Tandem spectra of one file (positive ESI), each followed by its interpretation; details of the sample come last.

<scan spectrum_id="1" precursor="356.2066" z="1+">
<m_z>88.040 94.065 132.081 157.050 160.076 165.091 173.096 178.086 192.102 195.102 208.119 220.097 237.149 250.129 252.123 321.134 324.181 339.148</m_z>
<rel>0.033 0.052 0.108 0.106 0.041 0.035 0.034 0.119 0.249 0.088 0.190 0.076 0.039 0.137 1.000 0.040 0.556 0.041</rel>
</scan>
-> C18H30NO6+; most likely C18H29NO6 as [M+H]+. No structure assigned. RT 4.6 min.
Peak formulas, by exact mass: 94.065 = C6H8N+; 132.081 = C9H10N+; 157.050 = C7H9O4+; 160.076 = C10H10NO+; 178.086 = C10H12NO2+; 192.102 = C11H14NO2+; 195.102 = C11H15O3+; 250.129 = C10H20NO6+; 252.123 = C13H18NO4+; 324.181 = C17H26NO5+

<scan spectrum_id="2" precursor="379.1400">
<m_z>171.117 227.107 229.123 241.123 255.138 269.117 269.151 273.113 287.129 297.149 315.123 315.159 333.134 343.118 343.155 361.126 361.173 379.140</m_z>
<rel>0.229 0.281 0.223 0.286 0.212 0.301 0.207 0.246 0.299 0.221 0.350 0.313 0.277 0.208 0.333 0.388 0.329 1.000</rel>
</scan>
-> Ion formula C19H23O8+; adduct and structure open. RT 4.8 min.
Peak formulas, by exact mass: 171.117 = C13H15+; 227.107 = C15H15O2+; 229.123 = C15H17O2+; 241.123 = C16H17O2+; 255.138 = C17H19O2+; 269.117 = C17H17O3+; 273.113 = C16H17O4+; 287.129 = C17H19O4+; 315.123 = C18H19O5+; 333.134 = C18H21O6+; 343.118 = C19H19O6+; 379.140 = C19H23O8+ precursor

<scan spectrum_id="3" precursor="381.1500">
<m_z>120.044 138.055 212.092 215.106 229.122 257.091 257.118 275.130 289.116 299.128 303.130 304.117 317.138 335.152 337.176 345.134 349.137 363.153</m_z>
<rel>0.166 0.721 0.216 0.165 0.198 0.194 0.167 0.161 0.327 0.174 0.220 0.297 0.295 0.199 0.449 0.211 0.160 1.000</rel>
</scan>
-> Fragments with one fitting formula: 138.055 C7H8NO2+. RT 5.0 min.

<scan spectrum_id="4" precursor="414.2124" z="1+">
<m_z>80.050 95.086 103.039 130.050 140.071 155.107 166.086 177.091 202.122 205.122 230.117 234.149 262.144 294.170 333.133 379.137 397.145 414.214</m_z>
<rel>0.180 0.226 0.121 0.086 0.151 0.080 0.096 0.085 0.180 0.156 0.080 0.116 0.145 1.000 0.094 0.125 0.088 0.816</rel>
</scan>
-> Tentative composition C20H32NO8+. Another ion of the same compound would help confirm this. RT 5.1 min.
Peak formulas, by exact mass: 80.050 = C5H6N+; 95.086 = C7H11+; 103.039 = C4H7O3+; 130.050 = C5H8NO3+; 140.071 = C7H10NO2+; 155.107 = C9H15O2+; 166.086 = C9H12NO2+; 177.091 = C11H13O2+; 202.122 = C13H16NO+; 205.122 = C13H17O2+; 234.149 = C14H20NO2+; 262.144 = C15H20NO3+; 294.170 = C16H24NO4+; 333.133 = C18H21O6+; 414.214 = C20H32NO8+ precursor

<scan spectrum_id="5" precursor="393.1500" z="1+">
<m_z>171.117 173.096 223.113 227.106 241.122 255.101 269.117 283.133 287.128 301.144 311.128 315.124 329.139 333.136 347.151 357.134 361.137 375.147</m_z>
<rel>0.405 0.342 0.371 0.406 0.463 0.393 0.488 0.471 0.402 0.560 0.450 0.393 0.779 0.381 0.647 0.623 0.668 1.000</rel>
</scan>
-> Likely calcium adduct ion: CaC15H31NO6S+. RT 4.7 min.

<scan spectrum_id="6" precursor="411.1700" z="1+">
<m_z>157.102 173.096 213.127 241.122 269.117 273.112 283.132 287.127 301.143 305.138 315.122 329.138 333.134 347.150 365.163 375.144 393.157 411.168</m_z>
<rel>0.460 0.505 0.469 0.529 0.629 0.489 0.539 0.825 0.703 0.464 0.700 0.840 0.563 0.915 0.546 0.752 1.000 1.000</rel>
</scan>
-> Likely calcium adduct ion: CaC16H34NO6Cl+. RT 5.0 min.

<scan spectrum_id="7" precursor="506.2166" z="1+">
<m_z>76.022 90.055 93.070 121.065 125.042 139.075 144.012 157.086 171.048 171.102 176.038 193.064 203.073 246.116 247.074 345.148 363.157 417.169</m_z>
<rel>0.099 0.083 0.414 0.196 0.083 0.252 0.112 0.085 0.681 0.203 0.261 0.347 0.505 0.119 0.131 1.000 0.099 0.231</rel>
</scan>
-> Ranked ion formulas (unconfirmed): C21H36N3O9S+ 0.55. The first would be C21H35N3O9S as [M+H]+. Under C21H36N3O9S+: peaks explained: 417.169 C18H29N2O7S+, 345.148 C15H25N2O5S+, 247.074 C9H15N2O4S+, 246.116 C11H20NO3S+, 203.073 C9H15O3S+, 176.038 C6H10NO3S+, 171.102 C9H15O3+, 171.048 C8H11O2S+, 157.086 C8H13O3+, 144.012 C5H6NO2S+, 139.075 C8H11O2+, 125.042 C7H9S+, 121.065 C8H9O+, 93.070 C7H9+, 90.055 C3H8NO2+, 76.022 C2H6NS+. RT 4.7 min.

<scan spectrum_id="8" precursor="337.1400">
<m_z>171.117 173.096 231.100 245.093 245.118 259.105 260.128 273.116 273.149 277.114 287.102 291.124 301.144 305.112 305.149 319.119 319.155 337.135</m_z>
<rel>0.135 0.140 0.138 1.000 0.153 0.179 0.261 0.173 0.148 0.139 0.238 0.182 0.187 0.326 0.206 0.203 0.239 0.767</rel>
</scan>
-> Fragments with one fitting formula: 171.117 C13H15+. RT 4.9 min.

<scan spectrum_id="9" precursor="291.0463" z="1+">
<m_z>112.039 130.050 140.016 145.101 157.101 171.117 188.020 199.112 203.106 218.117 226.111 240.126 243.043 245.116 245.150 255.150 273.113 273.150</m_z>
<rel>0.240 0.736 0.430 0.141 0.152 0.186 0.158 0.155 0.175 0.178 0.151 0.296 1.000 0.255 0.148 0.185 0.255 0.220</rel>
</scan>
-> Tentative composition C10H15N2O4S2+. A better scan would help confirm this. RT 5.1 min.

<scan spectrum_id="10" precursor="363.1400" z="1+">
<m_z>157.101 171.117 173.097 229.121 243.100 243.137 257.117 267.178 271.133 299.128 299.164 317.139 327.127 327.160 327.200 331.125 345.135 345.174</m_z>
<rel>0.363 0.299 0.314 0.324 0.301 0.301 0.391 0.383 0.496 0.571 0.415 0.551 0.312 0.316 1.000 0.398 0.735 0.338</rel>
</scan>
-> Fragments with one fitting formula: 171.117 C13H15+, 157.101 C12H13+. RT 5.1 min.

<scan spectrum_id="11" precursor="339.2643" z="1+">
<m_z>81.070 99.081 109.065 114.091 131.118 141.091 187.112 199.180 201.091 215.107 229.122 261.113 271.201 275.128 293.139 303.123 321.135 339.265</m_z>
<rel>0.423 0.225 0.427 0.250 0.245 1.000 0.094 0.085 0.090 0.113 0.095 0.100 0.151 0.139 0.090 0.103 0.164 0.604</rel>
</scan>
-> Tentative composition C19H35N2O3+. RT 5.1 min.
Peak formulas, by exact mass: 81.070 = C6H9+; 99.081 = C6H11O+; 109.065 = C7H9O+; 114.091 = C6H12NO+; 131.118 = C6H15N2O+; 141.091 = C8H13O2+; 199.180 = C11H23N2O+; 271.201 = C14H27N2O3+; 339.265 = C19H35N2O3+ precursor

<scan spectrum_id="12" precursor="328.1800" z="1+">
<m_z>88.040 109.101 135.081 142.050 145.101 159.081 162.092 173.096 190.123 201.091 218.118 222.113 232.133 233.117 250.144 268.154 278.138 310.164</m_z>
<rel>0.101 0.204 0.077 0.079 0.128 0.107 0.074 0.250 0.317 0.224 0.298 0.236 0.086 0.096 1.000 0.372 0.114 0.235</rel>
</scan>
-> Likely calcium adduct ion: CaC15H30NO4+. RT 4.7 min.

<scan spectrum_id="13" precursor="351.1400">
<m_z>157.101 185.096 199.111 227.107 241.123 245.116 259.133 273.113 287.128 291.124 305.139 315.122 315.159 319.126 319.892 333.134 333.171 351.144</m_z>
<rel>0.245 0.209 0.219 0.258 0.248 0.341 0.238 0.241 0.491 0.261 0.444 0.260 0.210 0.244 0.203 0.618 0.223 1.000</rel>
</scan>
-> Fragments with one fitting formula: 157.101 C12H13+. RT 5.0 min.

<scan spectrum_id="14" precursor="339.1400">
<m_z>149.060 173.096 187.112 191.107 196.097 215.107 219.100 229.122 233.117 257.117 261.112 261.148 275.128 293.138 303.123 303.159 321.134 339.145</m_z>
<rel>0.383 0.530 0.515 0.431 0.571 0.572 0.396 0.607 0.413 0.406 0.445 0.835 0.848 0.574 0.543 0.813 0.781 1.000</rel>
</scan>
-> Likely calcium adduct ion: CaC17H28O2Cl+. RT 4.9 min.

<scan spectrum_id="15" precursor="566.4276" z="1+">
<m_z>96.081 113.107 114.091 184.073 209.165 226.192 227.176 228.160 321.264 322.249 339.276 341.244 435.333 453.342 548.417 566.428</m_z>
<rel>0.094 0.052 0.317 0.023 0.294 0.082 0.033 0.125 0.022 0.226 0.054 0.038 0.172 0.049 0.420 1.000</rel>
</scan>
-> [M+H]+ of C30H55N5O5; best candidate, uncertain: O=C1CCCCCNC(=O)CCCCCNC(=O)CCCCCNC(=O)CCCCCNC(=O)CCCCCN1. RT 4.7 min.
Peak formulas, by exact mass: 96.081 = C6H10N+; 113.107 = C6H13N2+; 114.091 = C6H12NO+; 209.165 = C12H21N2O+; 226.192 = C12H24N3O+; 227.176 = C12H23N2O2+; 228.160 = C12H22NO3+; 321.264 = C17H37O5+; 322.249 = C18H32N3O2+; 339.276 = C18H35N4O2+; 341.244 = C18H33N2O4+; 435.333 = C24H43N4O3+; 548.417 = C30H54N5O4+; 566.428 = C30H56N5O5+ precursor
Candidates for C30H55N5O5 [M+H]+, with the chance of each: O=C1CCCCCNC(=O)CCCCCNC(=O)CCCCCNC(=O)CCCCCNC(=O)CCCCCN1, p=0.58; other, p=0.42

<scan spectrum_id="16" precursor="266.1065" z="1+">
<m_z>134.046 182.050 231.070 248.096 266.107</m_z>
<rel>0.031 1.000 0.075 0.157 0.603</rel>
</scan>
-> Likely CSc1nc(NCC=C(C)CO)c2[nH]cnc2n1 (C11H15N5OS, [M+H]+). Likely class: Imidazopyrimidines. RT 4.7 min.
Peak formulas, by exact mass: 182.050 = C6H8N5S+; 231.070 = C11H11N4S+; 248.096 = C11H14N5S+; 266.107 = C11H16N5OS+ precursor
Candidates for C11H15N5OS [M+H]+, with the chance of each: CSc1nc(NCC=C(C)CO)c2[nH]cnc2n1, p=0.80; other, p=0.20

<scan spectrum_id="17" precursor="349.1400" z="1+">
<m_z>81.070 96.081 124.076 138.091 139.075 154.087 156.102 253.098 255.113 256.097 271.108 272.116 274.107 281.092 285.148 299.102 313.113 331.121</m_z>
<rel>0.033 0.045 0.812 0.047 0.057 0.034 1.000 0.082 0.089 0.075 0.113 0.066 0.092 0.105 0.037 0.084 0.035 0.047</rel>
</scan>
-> C17H21N2O6+; most likely C17H20N2O6 as [M+H]+. No structure assigned. A better scan would help confirm this. RT 4.9 min.
Peak formulas, by exact mass: 96.081 = C6H10N+; 124.076 = C7H10NO+; 138.091 = C8H12NO+; 139.075 = C8H11O2+; 156.102 = C8H14NO2+; 253.098 = C15H13N2O2+; 255.113 = C15H15N2O2+; 256.097 = C15H14NO3+; 271.108 = C15H15N2O3+; 274.107 = C15H16NO4+; 281.092 = C16H13N2O3+; 299.102 = C16H15N2O4+

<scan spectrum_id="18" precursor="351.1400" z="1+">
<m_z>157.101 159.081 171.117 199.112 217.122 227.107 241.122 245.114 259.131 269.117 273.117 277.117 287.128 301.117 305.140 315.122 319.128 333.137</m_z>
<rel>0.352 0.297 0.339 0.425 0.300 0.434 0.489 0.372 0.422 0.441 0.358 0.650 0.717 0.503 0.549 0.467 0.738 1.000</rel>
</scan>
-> Fragments with one fitting formula: 171.117 C13H15+, 157.101 C12H13+. RT 4.6 min.

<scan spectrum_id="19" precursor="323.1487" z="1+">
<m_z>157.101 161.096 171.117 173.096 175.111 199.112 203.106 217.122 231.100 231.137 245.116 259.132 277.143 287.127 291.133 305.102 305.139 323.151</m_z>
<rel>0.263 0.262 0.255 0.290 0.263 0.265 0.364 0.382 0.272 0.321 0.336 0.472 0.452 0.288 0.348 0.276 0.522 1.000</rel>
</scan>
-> C17H23O6+; most likely C17H22O6 as [M+H]+. No structure assigned. RT 5.1 min.
Peak formulas, by exact mass: 157.101 = C12H13+; 161.096 = C11H13O+; 171.117 = C13H15+; 173.096 = C12H13O+; 175.111 = C12H15O+; 199.112 = C14H15O+; 203.106 = C13H15O2+; 217.122 = C14H17O2+; 277.143 = C16H21O4+; 287.127 = C17H19O4+; 305.139 = C17H21O5+; 323.151 = C17H23O6+ precursor

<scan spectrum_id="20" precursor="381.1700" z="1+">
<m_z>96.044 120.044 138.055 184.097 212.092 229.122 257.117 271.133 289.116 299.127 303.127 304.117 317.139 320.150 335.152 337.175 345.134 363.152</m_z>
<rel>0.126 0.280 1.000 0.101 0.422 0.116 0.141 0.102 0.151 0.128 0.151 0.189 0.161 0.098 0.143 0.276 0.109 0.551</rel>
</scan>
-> Fragments with one fitting formula: 138.055 C7H8NO2+, 96.044 C5H6NO+. RT 5.2 min.

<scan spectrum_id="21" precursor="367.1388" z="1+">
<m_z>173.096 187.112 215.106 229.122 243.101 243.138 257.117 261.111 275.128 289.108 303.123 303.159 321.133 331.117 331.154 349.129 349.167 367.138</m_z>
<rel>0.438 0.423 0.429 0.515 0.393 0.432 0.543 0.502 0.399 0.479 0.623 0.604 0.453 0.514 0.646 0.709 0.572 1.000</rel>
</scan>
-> C18H23O8+; most likely C18H22O8 as [M+H]+. No structure assigned. RT 5.1 min.
Peak formulas, by exact mass: 173.096 = C12H13O+; 187.112 = C13H15O+; 215.106 = C14H15O2+; 229.122 = C15H17O2+; 243.101 = C15H15O3+; 243.138 = C16H19O2+; 257.117 = C16H17O3+; 275.128 = C16H19O4+; 289.108 = C16H17O5+; 303.123 = C17H19O5+; 321.133 = C17H21O6+; 331.117 = C18H19O6+; 349.129 = C18H21O7+; 367.138 = C18H23O8+ precursor

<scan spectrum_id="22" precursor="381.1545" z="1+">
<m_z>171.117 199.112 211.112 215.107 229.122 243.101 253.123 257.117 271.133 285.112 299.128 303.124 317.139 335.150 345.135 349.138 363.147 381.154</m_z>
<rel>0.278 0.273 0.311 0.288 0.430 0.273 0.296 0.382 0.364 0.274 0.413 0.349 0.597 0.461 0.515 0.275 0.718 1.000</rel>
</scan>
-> C19H25O8+; most likely C19H24O8 as [M+H]+. No structure assigned. RT 4.7 min.
Peak formulas, by exact mass: 171.117 = C13H15+; 199.112 = C14H15O+; 211.112 = C15H15O+; 215.107 = C14H15O2+; 229.122 = C15H17O2+; 243.101 = C15H15O3+; 253.123 = C17H17O2+; 257.117 = C16H17O3+; 271.133 = C17H19O3+; 285.112 = C17H17O4+; 299.128 = C18H19O4+; 303.124 = C17H19O5+; 317.139 = C18H21O5+; 335.150 = C18H23O6+; 381.154 = C19H25O8+ precursor

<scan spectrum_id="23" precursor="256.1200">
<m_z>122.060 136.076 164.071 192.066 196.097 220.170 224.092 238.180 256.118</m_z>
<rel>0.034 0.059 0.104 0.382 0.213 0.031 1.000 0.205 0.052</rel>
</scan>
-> Likely calcium adduct ion: CaC9H23NO3Na+. RT 4.7 min.

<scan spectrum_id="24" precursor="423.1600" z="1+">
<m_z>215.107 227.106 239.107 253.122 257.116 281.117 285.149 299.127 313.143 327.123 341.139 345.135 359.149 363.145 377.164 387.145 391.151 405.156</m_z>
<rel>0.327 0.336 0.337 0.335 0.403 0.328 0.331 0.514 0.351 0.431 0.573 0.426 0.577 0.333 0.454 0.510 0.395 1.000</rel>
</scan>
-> Likely calcium adduct ion: CaC16H33NO7S+. A better scan would help confirm this. RT 5.0 min.

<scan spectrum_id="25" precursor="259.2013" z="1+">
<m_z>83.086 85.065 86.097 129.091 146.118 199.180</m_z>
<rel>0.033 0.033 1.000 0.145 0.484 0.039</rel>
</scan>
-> [M+H]+ of C13H26N2O3; a weak lead is Leu-leu-ome, COC(=O)C(CC(C)C)NC(=O)C(N)CC(C)C or something close to it. Likely class: Carboxylic acids and derivatives. RT 5.0 min.
Peak formulas, by exact mass: 86.097 = C5H12N+; 129.091 = C7H13O2+; 146.118 = C7H16NO2+
Candidates for C13H26N2O3 [M+H]+, with the chance of each: Leu-leu-ome, COC(=O)C(CC(C)C)NC(=O)C(N)CC(C)C, p=0.51; other, p=0.49

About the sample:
Source given for the study: environmental samples
Mass spectrometer: Q Exactive
Extract: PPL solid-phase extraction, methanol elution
Latitude and longitude as deposited: 34.85 N, 121.55 W
Method: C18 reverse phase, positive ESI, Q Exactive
Material: seawater dissolved organic matter
Project: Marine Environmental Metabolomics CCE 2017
